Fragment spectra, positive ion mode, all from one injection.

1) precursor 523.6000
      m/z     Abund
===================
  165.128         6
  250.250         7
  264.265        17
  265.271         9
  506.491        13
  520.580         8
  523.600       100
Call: Ion formula C36H76N+; adduct and structure open. The selected precursor is its M+1 isotope peak. Retention time: 724 s.

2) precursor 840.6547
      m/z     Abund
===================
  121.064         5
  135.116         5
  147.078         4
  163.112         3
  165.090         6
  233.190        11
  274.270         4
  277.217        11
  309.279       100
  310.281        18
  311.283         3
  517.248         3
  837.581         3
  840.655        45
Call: C48H90NO10+; most likely C48H86O10 as [M+NH4]+. No structure assigned. (p = 0.76). Retention time: 733 s.
Chance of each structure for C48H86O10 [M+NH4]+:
- CCCCCCCCC=CCCCCCCCC(=O)OCCOCCOCCOCCOCCOCCOCCOCCOc1ccc(CCCCCCCC)cc1 (in silico): 22%
- none of these: 78%
Peak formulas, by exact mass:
- 840.655 = precursor
- 309.279 = C20H37O2+
- 277.217 = C18H29O2+
- 233.190 = C16H25O+
- 165.090 = C10H13O2+
- 135.116 = C10H15+
- 121.064 = C8H9O+

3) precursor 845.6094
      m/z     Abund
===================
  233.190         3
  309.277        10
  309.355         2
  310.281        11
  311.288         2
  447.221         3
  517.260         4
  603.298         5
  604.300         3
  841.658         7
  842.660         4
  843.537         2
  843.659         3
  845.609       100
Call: Best ion formula, uncertain: C48H86NaO10+. This ion alone may not settle the call. Retention time: 734 s.

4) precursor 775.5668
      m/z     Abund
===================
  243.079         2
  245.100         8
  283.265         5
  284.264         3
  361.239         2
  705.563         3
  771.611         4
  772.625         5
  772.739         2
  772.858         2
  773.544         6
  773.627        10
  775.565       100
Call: Best ion formula, uncertain: C44H80NaO9+. This ion alone may not settle the call. Retention time: 735 s.

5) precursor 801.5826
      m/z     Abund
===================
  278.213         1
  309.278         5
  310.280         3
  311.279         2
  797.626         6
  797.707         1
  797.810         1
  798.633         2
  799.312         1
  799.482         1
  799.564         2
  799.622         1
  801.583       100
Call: Best ion formula, uncertain: C46H82NaO9+. This ion alone may not settle the call. Retention time: 736 s.

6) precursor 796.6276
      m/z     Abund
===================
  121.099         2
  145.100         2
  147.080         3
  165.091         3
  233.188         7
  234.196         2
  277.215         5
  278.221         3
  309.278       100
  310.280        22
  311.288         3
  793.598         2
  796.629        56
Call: C46H86NO9+; most likely C46H82O9 as [M+NH4]+. No structure assigned. (p = 0.78). Retention time: 737 s.
Chance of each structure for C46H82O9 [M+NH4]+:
- CCCCCCCCC=CCCCCCCCC(=O)OCCOCCOCCOCCOCCOCCOCCOc1ccc(CCCCCCCC)cc1 (in silico): 22%
- none of these: 78%
Peak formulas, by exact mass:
- 796.629 = precursor
- 309.278 = C20H37O2+
- 277.215 = C18H29O2+
- 233.188 = C16H25O+

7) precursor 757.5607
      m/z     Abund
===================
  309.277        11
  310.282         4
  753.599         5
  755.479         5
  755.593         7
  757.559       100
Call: Ion formula C44H78NaO8+; adduct and structure open. This ion alone may not settle the call. Retention time: 742 s.

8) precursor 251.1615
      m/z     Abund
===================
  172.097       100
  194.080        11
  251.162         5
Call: Best ion formula, uncertain: C10H23N2O5+. (p = 0.57). Retention time: 746 s.
Peak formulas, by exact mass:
- 251.162 = precursor
- 172.097 = C8H14NO3+ (loss of C2H9NO2)

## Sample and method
Species: Cyanobacteria
Acquired on: maXis
Dataset: Cyanobacteria Plate 32 33 34
MassIVE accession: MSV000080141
